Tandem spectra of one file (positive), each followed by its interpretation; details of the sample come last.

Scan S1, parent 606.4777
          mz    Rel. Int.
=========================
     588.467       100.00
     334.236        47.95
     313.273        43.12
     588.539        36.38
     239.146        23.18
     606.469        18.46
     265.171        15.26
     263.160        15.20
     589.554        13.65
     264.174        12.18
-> Precursor loses H2O to 588.467. Elutes at 10.8 min.

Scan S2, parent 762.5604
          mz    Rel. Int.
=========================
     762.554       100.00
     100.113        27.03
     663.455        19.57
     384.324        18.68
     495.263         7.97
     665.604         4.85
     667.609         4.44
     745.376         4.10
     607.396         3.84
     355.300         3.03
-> Low-mass fragments fit 100.113 C6H14N+. Elutes at 10.8 min.

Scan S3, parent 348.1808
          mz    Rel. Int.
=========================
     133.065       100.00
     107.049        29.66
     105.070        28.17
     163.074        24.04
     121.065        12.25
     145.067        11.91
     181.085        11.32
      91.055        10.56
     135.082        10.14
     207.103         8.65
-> Ion C19H26NO5+, likely [M+NH4]+ of C19H22O5; structure open. Elutes at 10.6 min.
Possible structures for C19H22O5 [M+NH4]+ (probability): 18% OCC(O)COc1ccc(Cc2ccc(OCC3CO3)cc2)cc1 | 6% OCC(O)COc1ccccc1Cc1ccccc1OCC1CO1 | 5% OCC(O)COc1ccccc1Cc1ccc(OCC2CO2)cc1 | 71% other
Peak formulas, by exact mass: 91.055 C7H7+ | 105.070 C8H9+ | 107.049 C7H7O+ | 121.065 C8H9O+ | 133.065 C9H9O+ | 135.082 C9H11O+ | 181.085 C10H13O3+ (loss of C9H13NO2) | 207.103 C12H15O3+ (loss of C7H11NO2)

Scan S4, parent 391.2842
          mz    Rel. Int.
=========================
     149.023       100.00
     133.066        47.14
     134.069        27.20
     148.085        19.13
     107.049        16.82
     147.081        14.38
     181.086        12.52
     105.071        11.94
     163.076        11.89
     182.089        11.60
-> Ion C24H39O4+, likely [M+H]+ of C24H38O4; structure open. Elutes at 10.6 min.
Peak formulas, by exact mass: 105.071 C8H9+ | 107.049 C7H7O+ | 133.066 C9H9O+ | 147.081 C10H11O+ | 149.023 C8H5O3+ | 163.076 C10H11O2+ | 181.086 C10H13O3+

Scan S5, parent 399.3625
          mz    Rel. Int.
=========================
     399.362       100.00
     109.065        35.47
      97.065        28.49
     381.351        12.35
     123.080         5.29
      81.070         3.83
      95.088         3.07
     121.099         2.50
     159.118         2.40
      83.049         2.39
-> [M+H]+ of C28H46O; best candidate, uncertain: campest-4-en-3-one, CC(C)C(C)CCC(C)C1CCC2C3CCC4=CC(=O)CCC4(C)C3CCC12C. Likely class: Steroids and steroid derivatives. Elutes at 10.6 min.
Possible structures for C28H46O [M+H]+ (probability): 68% campest-4-en-3-one, CC(C)C(C)CCC(C)C1CCC2C3CCC4=CC(=O)CCC4(C)C3CCC12C | 3% CCC(C)CCCC(C)C1CCC2C3CCC4=CC(=O)CCC4(C)C3CCC12C | 29% other
Peak formulas, by exact mass: 81.070 C6H9+ | 83.049 C5H7O+ | 97.065 C6H9O+ | 109.065 C7H9O+ | 123.080 C8H11O+ | 159.118 C12H15+ | 381.351 C28H45+ (loss of H2O) | 399.362 precursor

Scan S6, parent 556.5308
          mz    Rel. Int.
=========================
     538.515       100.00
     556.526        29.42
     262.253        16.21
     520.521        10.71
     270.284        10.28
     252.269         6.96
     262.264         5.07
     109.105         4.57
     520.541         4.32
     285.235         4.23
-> Composition C34H70NO4+; not identified further. A better scan would help confirm this. Elutes at 10.8 min.

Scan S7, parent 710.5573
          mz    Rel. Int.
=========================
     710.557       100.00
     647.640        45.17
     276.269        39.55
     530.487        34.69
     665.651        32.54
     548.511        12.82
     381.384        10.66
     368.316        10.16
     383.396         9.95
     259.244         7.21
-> Composition C41H76NO8+; not identified further. Elutes at 10.7 min.

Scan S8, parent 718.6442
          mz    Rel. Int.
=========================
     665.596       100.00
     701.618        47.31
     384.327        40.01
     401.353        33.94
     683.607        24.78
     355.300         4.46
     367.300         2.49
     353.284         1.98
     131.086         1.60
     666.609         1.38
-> Ion C44H84N3O4+, likely [M+NH4]+ of C44H80N2O4; structure open. Elutes at 10.6 min.
Possible structures for C44H80N2O4 [M+NH4]+ (probability): 30% CCCCCCC(O)CCCCCCCCCCC(=O)NCc1cccc(CNC(=O)CCCCCCCCCCC(O)CCCCCC)c1 | 8% CCCCCCC(O)CCCCCCCCCCC(=O)NCc1ccc(CNC(=O)CCCCCCCCCCC(O)CCCCCC)cc1 | 62% other
Peak formulas, by exact mass: 355.300 C25H39O+ | 384.327 C26H42NO+ | 401.353 C26H45N2O+ | 665.596 C44H77N2O2+ (loss of 2 H2O + NH3) | 683.607 C44H79N2O3+ (loss of H2O + NH3) | 701.618 C44H81N2O4+ (loss of NH3)

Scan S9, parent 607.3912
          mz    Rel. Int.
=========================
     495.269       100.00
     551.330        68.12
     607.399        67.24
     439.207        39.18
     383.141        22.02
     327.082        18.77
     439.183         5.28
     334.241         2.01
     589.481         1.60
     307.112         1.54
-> Ion C38H56O4P+, likely [M+H]+ of C38H55O4P; structure open. Elutes at 10.8 min.
Possible structures for C38H55O4P [M+H]+ (probability): 16% CC(C)(C)c1ccc(OP(=O)(Oc2ccc(C(C)(C)C)cc2C(C)(C)C)Oc2ccc(C(C)(C)C)cc2C(C)(C)C)cc1 (in silico) | 4% (2-tert-butylphenyl) bis(2,4-ditert-butylphenyl) phosphate, CC(C)(C)c1ccc(OP(=O)(Oc2ccccc2C(C)(C)C)Oc2ccc(C(C)(C)C)cc2C(C)(C)C)c(C(C)(C)C)c1 | 80% other
Peak formulas, by exact mass: 383.141 C22H24O4P+ | 439.207 C26H32O4P+ (loss of C12H24) | 495.269 C30H40O4P+ (loss of C8H16) | 551.330 C34H48O4P+ (loss of C4H8) | 607.399 precursor

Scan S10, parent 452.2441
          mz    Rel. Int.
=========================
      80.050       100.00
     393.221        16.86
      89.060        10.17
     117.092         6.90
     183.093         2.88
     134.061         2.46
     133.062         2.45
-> Low-mass fragments fit 117.092 C6H13O2+, 89.060 C4H9O2+, 80.050 C5H6N+. Elutes at 10.7 min.

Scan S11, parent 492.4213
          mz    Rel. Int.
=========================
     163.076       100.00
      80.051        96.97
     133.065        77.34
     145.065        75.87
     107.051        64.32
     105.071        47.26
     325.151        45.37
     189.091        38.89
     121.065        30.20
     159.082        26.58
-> Low-mass fragments fit 105.071 C8H9+, 80.051 C5H6N+. Elutes at 10.8 min.

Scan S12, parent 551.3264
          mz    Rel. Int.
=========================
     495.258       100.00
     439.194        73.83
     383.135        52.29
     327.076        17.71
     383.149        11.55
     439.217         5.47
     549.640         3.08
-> Best ion formula, uncertain: C34H48O4P+. A better scan would help confirm this. Some main peaks are unassigned, so the spectrum may be mixed. Elutes at 10.8 min.

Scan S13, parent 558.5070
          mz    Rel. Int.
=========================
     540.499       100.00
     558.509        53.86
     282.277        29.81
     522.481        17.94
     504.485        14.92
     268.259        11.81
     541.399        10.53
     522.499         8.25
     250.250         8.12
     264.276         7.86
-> Precursor loses H2O to 540.499. Candidate ion formulas, none certain: C33H68NO5+ (39% of fragment height). If right, neutral C33H67NO5, [M+H]+. If C33H68NO5+: fragments: 540.499 C33H66NO4+, 282.277 C18H36NO+. Elutes at 10.6 min.

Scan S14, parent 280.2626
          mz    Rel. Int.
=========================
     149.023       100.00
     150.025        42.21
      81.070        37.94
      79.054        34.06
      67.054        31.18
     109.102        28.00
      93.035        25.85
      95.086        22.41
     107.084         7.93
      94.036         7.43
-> Low-mass fragments fit 109.102 C8H13+, 95.086 C7H11+. Elutes at 10.7 min.

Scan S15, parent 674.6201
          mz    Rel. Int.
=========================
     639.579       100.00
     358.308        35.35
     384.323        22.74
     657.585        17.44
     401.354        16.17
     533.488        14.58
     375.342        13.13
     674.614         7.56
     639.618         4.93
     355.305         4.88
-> Best ion formula, uncertain: C42H80N3O3+. This ion alone may not settle the call. Elutes at 10.7 min.
Peak formulas, by exact mass: 358.308 C19H40N3O3+ | 384.323 C21H42N3O3+ | 401.354 C26H45N2O+ | 639.579 C42H75N2O2+ (loss of H2O + NH3) | 674.614 precursor

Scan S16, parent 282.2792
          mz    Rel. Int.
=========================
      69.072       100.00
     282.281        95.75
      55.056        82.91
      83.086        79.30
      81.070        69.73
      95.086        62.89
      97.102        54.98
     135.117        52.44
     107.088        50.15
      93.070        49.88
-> Composition C18H36NO+; not identified further. Possibly formed in the source. Elutes at 10.6 min.
Peak formulas, by exact mass: 81.070 C6H9+ | 83.086 C6H11+ (loss of C12H25NO) | 93.070 C7H9+ (loss of C11H27NO) | 95.086 C7H11+ (loss of C11H25NO) | 97.102 C7H13+ (loss of C11H23NO) | 135.117 C10H15+ (loss of C8H21NO) | 282.281 precursor

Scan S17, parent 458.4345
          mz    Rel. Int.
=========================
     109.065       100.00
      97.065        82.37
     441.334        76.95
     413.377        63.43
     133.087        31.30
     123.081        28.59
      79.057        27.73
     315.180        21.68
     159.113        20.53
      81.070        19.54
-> Precursor loses C2H7N to 413.377. Low-mass fragments fit 81.070 C6H9+. Elutes at 10.8 min.

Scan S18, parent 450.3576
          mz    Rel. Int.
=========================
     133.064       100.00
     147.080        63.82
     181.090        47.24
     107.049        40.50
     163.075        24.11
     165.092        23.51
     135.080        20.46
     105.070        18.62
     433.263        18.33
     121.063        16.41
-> Best ion formula, uncertain: C27H48NO4+. Elutes at 10.7 min.
Peak formulas, by exact mass: 105.070 C8H9+ | 107.049 C7H7O+ | 133.064 C9H9O+ | 135.080 C9H11O+ | 147.080 C10H11O+ | 163.075 C10H11O2+ | 165.092 C10H13O2+

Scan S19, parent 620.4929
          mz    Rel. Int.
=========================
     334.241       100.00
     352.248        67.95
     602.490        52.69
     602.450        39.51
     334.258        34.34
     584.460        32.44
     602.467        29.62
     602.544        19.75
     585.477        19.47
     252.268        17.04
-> Best ion formula, uncertain: C34H70NO6S+. Elutes at 10.8 min.

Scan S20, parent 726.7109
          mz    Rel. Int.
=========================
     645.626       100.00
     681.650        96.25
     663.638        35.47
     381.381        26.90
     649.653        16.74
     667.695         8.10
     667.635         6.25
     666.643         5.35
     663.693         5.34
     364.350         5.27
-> Precursor loses C2H7N to 681.650. Candidate ion formulas, none certain: C49H92NO2+ (68% of fragment height). If C49H92NO2+: main product ions: 681.650 C47H85O2+, 667.635 C46H83O2+. Elutes at 10.7 min.

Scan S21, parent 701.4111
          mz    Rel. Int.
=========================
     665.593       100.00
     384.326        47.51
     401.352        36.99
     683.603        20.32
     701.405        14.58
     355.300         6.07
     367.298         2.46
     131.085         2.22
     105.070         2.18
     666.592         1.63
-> Best ion formula, uncertain: C42H63KO4P+. This ion alone may not settle the call. Elutes at 10.8 min.

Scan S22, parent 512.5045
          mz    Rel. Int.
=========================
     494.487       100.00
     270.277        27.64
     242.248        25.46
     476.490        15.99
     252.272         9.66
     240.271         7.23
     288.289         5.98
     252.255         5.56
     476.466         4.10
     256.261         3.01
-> Composition C32H66NO3+; not identified further. A better scan would help confirm this. Elutes at 10.8 min.

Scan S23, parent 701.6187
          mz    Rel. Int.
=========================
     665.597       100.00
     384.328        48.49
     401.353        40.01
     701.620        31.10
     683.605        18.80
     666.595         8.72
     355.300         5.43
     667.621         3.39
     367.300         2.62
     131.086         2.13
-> [M+H]+ of C44H80N2O4; a weak lead is CCCCCCC(O)CCCCCCCCCCC(=O)NCc1cccc(CNC(=O)CCCCCCCCCCC(O)CCCCCC)c1 or something close to it. Likely class: Fatty Acyls. Elutes at 10.6 min.
Possible structures for C44H80N2O4 [M+H]+ (probability): 55% CCCCCCC(O)CCCCCCCCCCC(=O)NCc1cccc(CNC(=O)CCCCCCCCCCC(O)CCCCCC)c1 | 5% CCCCCCC(O)CCCCCCCCCCC(=O)NCc1ccc(CNC(=O)CCCCCCCCCCC(O)CCCCCC)cc1 | 40% other
Peak formulas, by exact mass: 355.300 C25H39O+ | 384.328 C26H42NO+ | 401.353 C26H45N2O+ | 665.597 C44H77N2O2+ (loss of 2 H2O) | 683.605 C44H79N2O3+ (loss of H2O) | 701.620 precursor

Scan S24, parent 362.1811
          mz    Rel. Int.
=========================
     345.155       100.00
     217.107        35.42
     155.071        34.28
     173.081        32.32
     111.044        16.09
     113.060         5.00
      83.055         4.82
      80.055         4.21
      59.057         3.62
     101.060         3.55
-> [M+NH4]+ of C16H24O8; best candidate, uncertain: 1,4,11,14-tetraoxacycloicosane-5,10,15,20-tetrone, O=C1CCCCC(=O)OCCOC(=O)CCCCC(=O)OCCO1. Elutes at 10.6 min.
Possible structures for C16H24O8 [M+NH4]+ (probability): 53% 1,4,11,14-tetraoxacycloicosane-5,10,15,20-tetrone, O=C1CCCCC(=O)OCCOC(=O)CCCCC(=O)OCCO1 | 3% 1,6,11,16-tetraoxacycloicosane-2,5,12,15-tetrone, O=C1CCC(=O)OCCCCOC(=O)CCC(=O)OCCCCO1 | 44% other
Peak formulas, by exact mass: 111.044 C6H7O2+ | 113.060 C6H9O2+ | 155.071 C8H11O3+ | 173.081 C8H13O4+ (loss of C8H15NO4) | 217.107 C10H17O5+ (loss of C6H11NO3) | 345.155 C16H25O8+ (loss of NH3)

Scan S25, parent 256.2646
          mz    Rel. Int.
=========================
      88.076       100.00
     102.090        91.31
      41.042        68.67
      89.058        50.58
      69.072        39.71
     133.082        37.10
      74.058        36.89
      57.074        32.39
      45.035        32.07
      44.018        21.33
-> Low-mass fragments fit 88.076 C4H10NO+, 45.035 C2H5O+. Elutes at 10.7 min.

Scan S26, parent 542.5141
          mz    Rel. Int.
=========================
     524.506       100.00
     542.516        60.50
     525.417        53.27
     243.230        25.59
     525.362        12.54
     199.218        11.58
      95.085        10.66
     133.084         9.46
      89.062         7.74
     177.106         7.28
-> Best ion formula, uncertain: C33H68NO4+. Elutes at 10.7 min.
Peak formulas, by exact mass: 95.085 C7H11+ | 524.506 C33H66NO3+ (loss of H2O) | 542.516 precursor

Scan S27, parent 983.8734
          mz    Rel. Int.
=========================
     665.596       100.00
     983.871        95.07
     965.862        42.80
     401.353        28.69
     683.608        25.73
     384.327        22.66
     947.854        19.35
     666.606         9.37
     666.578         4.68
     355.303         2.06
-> Precursor loses H2O to 965.862, 2 H2O to 947.854. Elutes at 10.8 min.

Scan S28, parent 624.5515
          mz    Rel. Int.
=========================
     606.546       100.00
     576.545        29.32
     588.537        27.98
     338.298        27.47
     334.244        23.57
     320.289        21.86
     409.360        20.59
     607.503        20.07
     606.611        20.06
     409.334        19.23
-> Probably Cer 38:2;O4, C38H73NO5, as [M+H]+. A better scan would help confirm this. Elutes at 10.8 min.
Peak formulas, by exact mass: 409.334 C25H45O4+ | 588.537 C38H70NO3+ (loss of 2 H2O) | 606.546 C38H72NO4+ (loss of H2O)

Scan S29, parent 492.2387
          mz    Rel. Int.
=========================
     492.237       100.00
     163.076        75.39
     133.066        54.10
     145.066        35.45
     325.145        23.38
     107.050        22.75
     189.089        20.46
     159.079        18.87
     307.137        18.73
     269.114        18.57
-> Ion C29H34NO6+, likely [M+NH4]+ of C29H30O6; structure open. Elutes at 10.7 min.
Possible structures for C29H30O6 [M+NH4]+ (probability): 9% c1ccc(OCC2CO2)c(Cc2cccc(Cc3ccccc3OCC3CO3)c2OCC2CO2)c1 | 6% CC(c1ccc(OCC2CO2)cc1)(c1ccc(OCC2CO2)cc1)c1ccc(OCC2CO2)cc1 | 4% c1cc(OCC2CO2)ccc1Cc1ccc(Cc2ccc(OCC3CO3)cc2)c(OCC2CO2)c1 | 81% other
Peak formulas, by exact mass: 107.050 C7H7O+ | 133.066 C9H9O+ | 145.066 C10H9O+ | 159.079 C11H11O+ | 163.076 C10H11O2+ | 325.145 C20H21O4+ (loss of C9H13NO2) | 492.237 precursor

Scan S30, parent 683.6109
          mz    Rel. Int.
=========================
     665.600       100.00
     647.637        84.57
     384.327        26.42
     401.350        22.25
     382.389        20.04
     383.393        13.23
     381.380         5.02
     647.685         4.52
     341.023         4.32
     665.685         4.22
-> Best ion formula, uncertain: C44H79N2O3+. This ion alone may not settle the call. Elutes at 10.7 min.

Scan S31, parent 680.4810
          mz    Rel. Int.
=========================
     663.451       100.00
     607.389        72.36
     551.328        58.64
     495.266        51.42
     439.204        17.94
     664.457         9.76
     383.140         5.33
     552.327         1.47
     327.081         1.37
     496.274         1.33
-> [M+NH4]+ of C42H63O4P, probably Tris(2,4-di-tert-butylphenyl)phosphate, CC(C)(C)c1ccc(OP(=O)(Oc2ccc(C(C)(C)C)cc2C(C)(C)C)Oc2ccc(C(C)(C)C)cc2C(C)(C)C)c(C(C)(C)C)c1. Likely class: Organic phosphoric acids and derivatives. Elutes at 10.8 min.
Possible structures for C42H63O4P [M+NH4]+ (probability): 73% Tris(2,4-di-tert-butylphenyl)phosphate, CC(C)(C)c1ccc(OP(=O)(Oc2ccc(C(C)(C)C)cc2C(C)(C)C)Oc2ccc(C(C)(C)C)cc2C(C)(C)C)c(C(C)(C)C)c1 | 4% tris(3,5-ditert-butylphenyl) phosphate, CC(C)(C)c1cc(OP(=O)(Oc2cc(C(C)(C)C)cc(C(C)(C)C)c2)Oc2cc(C(C)(C)C)cc(C(C)(C)C)c2)cc(C(C)(C)C)c1 | 23% other
Peak formulas, by exact mass: 383.140 C22H24O4P+ | 439.204 C26H32O4P+ | 495.266 C30H40O4P+ (loss of C12H27N) | 551.328 C34H48O4P+ (loss of C8H19N) | 607.389 C38H56O4P+ (loss of C4H11N) | 663.451 C42H64O4P+ (loss of NH3)

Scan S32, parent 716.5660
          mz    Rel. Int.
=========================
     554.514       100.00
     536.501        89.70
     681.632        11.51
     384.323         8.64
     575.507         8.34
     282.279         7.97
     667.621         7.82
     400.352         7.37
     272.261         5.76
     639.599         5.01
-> Ion C40H78NO9+, likely [M+H]+ of C40H77NO9; structure open. Likely class: Sphingolipids. Elutes at 10.7 min.
Peak formulas, by exact mass: 272.261 C16H34NO2+ | 282.279 C18H36NO+ | 536.501 C34H66NO3+ (loss of C6H12O6) | 554.514 C34H68NO4+ (loss of C6H10O5) | 575.507 C37H67O4+ (loss of C3H11NO5)

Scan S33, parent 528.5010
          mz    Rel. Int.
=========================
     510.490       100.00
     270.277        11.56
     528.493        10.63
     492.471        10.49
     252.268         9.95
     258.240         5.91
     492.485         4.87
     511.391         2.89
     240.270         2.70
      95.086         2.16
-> Tentatively the lipid Cer 32:0;O3 (C32H65NO4, [M+H]+). Elutes at 10.7 min.
Peak formulas, by exact mass: 252.268 C17H34N+ | 270.277 C17H36NO+ | 510.490 C32H64NO3+ (loss of H2O)

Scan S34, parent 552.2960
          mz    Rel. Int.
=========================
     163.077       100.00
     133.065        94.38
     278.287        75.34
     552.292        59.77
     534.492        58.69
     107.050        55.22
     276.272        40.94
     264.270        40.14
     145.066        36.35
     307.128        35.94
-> Best ion formula, uncertain: C32H42NO7+. Elutes at 10.6 min.

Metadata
Source given for the study: unidentified soil organisms
Instrument: TripleTOF 5600
Material: soil
Method: positive mode, TripleTOF 5600
Project: Nitrogen deposition soil samples
Keywords: untargeted soil metabolomics
Repository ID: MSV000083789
